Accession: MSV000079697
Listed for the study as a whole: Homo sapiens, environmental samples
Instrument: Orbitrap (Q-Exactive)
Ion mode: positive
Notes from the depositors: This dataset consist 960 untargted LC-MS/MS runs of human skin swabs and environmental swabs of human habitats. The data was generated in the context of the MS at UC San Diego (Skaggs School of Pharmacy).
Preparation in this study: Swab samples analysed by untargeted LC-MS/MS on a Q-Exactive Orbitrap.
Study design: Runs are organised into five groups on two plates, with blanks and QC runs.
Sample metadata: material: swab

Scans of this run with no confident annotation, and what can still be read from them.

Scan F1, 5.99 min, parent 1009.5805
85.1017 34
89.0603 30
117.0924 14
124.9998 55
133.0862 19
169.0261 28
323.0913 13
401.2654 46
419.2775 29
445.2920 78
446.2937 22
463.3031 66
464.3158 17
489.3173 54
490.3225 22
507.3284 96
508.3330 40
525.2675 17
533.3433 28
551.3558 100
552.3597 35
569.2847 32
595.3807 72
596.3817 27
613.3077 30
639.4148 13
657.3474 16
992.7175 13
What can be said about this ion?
Fragments with one fitting formula: 133.0862 C6H13O3+, 89.0603 C4H9O2+, 85.1017 C6H13+. Commonly read as 133.0862 (polyethylene glycol unit), 89.0603 (polyethylene glycol unit), though other structures fit.

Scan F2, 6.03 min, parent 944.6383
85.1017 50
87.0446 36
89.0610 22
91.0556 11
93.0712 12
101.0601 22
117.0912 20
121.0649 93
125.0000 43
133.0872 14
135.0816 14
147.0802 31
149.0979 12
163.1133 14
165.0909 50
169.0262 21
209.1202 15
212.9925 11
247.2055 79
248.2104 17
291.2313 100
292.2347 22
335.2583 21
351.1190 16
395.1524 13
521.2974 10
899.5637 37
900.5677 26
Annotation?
Fragments with one fitting formula: 121.0649 C8H9O+, 117.0912 C6H13O2+, 101.0601 C5H9O2+, 87.0446 C4H7O2+, 85.1017 C6H13+.

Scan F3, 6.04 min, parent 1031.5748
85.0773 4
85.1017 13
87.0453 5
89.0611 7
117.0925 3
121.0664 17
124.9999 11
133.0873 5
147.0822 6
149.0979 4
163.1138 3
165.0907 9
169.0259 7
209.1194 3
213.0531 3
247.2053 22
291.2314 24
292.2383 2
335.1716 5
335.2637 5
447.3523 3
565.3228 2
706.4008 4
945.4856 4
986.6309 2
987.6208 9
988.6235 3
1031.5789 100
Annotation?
Fragments with one fitting formula: 85.1017 C6H13+.

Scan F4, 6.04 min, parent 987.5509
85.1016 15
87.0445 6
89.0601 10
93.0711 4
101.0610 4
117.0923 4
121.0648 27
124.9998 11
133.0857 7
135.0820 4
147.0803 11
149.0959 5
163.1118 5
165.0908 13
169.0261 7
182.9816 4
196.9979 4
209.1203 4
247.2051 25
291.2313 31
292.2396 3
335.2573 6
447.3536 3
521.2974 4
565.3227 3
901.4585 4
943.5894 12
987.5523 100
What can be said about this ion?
Fragments with one fitting formula: 163.1118 C11H15O+, 121.0648 C8H9O+, 89.0601 C4H9O2+, 87.0445 C4H7O2+, 85.1016 C6H13+. Commonly read as 89.0601 (polyethylene glycol unit), though other structures fit.

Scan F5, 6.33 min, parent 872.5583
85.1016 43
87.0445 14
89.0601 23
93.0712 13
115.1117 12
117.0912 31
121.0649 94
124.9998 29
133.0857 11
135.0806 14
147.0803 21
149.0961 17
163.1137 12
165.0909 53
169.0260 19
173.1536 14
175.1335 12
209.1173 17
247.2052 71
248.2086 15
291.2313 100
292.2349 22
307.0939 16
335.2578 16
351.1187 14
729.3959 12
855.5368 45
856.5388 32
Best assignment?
Precursor loses NH3 to 855.5368. Fragments with one fitting formula: 135.0806 C9H11O+, 121.0649 C8H9O+, 117.0912 C6H13O2+, 115.1117 C7H15O+, 89.0601 C4H9O2+, 87.0445 C4H7O2+, 85.1016 C6H13+. Commonly read as 89.0601 (polyethylene glycol unit), though other structures fit.

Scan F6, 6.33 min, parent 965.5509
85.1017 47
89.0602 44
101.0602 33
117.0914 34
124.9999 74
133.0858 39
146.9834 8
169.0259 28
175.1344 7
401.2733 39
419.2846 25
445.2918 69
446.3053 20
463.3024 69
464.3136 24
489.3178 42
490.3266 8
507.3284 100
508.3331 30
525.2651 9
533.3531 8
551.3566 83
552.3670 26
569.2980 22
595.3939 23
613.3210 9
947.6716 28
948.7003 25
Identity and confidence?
Fragments with one fitting formula: 117.0914 C6H13O2+, 101.0602 C5H9O2+, 89.0602 C4H9O2+, 85.1017 C6H13+. Commonly read as 89.0602 (polyethylene glycol unit), though other structures fit.

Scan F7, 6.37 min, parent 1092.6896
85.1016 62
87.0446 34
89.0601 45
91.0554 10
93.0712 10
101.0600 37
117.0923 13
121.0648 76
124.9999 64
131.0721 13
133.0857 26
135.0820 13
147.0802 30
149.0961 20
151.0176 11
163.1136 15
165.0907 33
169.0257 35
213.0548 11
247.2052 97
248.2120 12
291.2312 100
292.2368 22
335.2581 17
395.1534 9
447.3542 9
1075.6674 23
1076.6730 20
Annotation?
Precursor loses NH3 to 1075.6674. Fragments with one fitting formula: 149.0961 C10H13O+, 121.0648 C8H9O+, 101.0600 C5H9O2+, 89.0601 C4H9O2+, 87.0446 C4H7O2+, 85.1016 C6H13+. Commonly read as 89.0601 (polyethylene glycol unit), though other structures fit.

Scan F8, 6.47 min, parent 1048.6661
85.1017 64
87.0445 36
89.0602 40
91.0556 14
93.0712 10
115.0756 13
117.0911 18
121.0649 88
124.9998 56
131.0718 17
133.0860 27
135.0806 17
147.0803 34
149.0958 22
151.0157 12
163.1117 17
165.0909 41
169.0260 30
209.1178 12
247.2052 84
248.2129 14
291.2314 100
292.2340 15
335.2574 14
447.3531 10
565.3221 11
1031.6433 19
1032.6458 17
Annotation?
Likely formula C54H95O16P ([M+NH4]+, ion C54H99NO16P+).
Peaks: 1031.6433 = C54H96O16P+; 209.1178 = C12H17O3+; 169.0260 = C4H10O5P+; 165.0909 = C10H13O2+; 163.1117 = C11H15O+; 151.0157 = C4H8O4P+; 149.0958 = C10H13O+; 147.0803 = C10H11O+; 135.0806 = C9H11O+; 124.9998 = C2H6O4P+; 121.0649 = C8H9O+; 117.0911 = C6H13O2+; 115.0756 = C6H11O2+; 87.0445 = C4H7O2+; 85.1017 = C6H13+
Possible structures for C54H95O16P [M+NH4]+ (probability): CCCCCCCCCc1ccc(OCCOCCOCCOCCOCCOCCOP(=O)(O)OCCOCCOCCOCCOCCOCCOc2ccc(CCCCCCCCC)cc2)cc1 (in silico) 0.11; CCCCCCCCCc1ccccc1OCCOCCOCCOCCOCCOCCOP(=O)(O)OCCOCCOCCOCCOCCOCCOc1ccccc1CCCCCCCCC 0.08; CCC(C)CCC(CC)c1ccc(OCCOCCOCCOCCOCCOCCOP(=O)(O)OCCOCCOCCOCCOCCOCCOc2ccc(C(CC)CCC(C)CC)cc2)cc1 0.06; other 0.75

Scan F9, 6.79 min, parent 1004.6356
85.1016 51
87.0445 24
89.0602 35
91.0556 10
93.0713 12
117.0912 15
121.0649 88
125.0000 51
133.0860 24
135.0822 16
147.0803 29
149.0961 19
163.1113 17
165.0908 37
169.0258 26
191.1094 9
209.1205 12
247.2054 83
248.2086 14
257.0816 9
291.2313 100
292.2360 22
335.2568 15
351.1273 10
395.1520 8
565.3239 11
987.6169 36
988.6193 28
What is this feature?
Fragments with one fitting formula: 149.0961 C10H13O+, 133.0860 C6H13O3+, 121.0649 C8H9O+, 117.0912 C6H13O2+, 89.0602 C4H9O2+, 87.0445 C4H7O2+, 85.1016 C6H13+. Commonly read as 133.0860 (polyethylene glycol unit), 89.0602 (polyethylene glycol unit), though other structures fit.

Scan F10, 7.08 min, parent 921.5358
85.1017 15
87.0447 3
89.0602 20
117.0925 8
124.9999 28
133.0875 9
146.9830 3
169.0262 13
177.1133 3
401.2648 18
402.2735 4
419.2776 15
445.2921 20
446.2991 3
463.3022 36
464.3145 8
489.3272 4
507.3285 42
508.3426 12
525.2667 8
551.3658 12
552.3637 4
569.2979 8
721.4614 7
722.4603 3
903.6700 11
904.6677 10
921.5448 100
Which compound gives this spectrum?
Fragments with one fitting formula: 89.0602 C4H9O2+, 87.0447 C4H7O2+, 85.1017 C6H13+. Commonly read as 89.0602 (polyethylene glycol unit), though other structures fit.

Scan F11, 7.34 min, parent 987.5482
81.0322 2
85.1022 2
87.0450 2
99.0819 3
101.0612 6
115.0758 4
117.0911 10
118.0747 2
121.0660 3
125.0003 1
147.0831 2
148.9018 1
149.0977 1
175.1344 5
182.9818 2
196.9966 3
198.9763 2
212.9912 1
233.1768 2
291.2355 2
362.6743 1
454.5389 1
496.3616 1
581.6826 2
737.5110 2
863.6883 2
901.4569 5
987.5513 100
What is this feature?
Fragments with one fitting formula: 117.0911 C6H13O2+, 115.0758 C6H11O2+.

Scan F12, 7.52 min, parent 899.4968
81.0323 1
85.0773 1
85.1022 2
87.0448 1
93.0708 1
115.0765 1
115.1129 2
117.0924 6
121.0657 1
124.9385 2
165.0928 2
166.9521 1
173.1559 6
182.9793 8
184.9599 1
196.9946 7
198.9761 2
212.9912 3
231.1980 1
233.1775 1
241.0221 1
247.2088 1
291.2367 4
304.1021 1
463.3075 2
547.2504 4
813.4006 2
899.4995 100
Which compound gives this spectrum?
Fragments with one fitting formula: 121.0657 C8H9O+, 87.0448 C4H7O2+.

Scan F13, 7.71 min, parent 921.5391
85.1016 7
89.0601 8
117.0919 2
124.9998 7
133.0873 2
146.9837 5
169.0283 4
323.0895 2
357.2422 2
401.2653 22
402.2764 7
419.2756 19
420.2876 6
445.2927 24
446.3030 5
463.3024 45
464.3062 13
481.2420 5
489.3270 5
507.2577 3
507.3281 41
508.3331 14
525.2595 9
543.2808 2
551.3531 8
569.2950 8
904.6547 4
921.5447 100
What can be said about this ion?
Fragments with one fitting formula: 89.0601 C4H9O2+, 85.1016 C6H13+. Commonly read as 89.0601 (polyethylene glycol unit), though other structures fit.

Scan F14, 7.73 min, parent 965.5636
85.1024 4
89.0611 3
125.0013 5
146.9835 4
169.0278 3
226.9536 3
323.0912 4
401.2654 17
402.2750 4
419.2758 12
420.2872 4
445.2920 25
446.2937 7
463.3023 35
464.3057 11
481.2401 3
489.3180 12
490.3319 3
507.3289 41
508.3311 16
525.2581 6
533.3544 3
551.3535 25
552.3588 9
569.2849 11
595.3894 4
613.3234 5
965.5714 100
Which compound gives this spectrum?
Best ion formula, uncertain: C45H77N10O13+. The call may need more than this one scan.
Peaks: 965.5714 = C45H77N10O13+ (precursor); 595.3894 = C23H51N10O8+
Possible structures for C45H76N10O13 [M+H]+ (probability): CCC(C)C(N)C(=O)N1CCCC1C(=O)N1CCCC1C(=O)NC(CC(C)C)C(=O)NC(C(=O)NC(CCC(N)=O)C(=O)NC(C(=O)N1CCCC1C(=O)NC(C(=O)O)C(C)C)C(C)O)C(C)O 0.23; other 0.77

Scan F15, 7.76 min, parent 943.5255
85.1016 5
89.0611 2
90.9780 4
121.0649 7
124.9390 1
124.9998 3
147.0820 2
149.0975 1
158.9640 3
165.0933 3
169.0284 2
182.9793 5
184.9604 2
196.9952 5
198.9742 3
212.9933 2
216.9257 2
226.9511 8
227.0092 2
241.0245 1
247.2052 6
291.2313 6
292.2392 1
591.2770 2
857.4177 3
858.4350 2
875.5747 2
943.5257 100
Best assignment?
Fragments with one fitting formula: 121.0649 C8H9O+, 85.1016 C6H13+.

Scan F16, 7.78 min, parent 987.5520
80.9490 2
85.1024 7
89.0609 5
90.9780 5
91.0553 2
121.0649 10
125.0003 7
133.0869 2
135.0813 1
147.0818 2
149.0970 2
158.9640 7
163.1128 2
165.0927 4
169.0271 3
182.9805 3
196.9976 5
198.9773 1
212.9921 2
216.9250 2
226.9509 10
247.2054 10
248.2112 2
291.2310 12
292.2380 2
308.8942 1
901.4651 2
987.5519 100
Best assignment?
Fragments with one fitting formula: 163.1128 C11H15O+, 149.0970 C10H13O+, 135.0813 C9H11O+, 121.0649 C8H9O+.
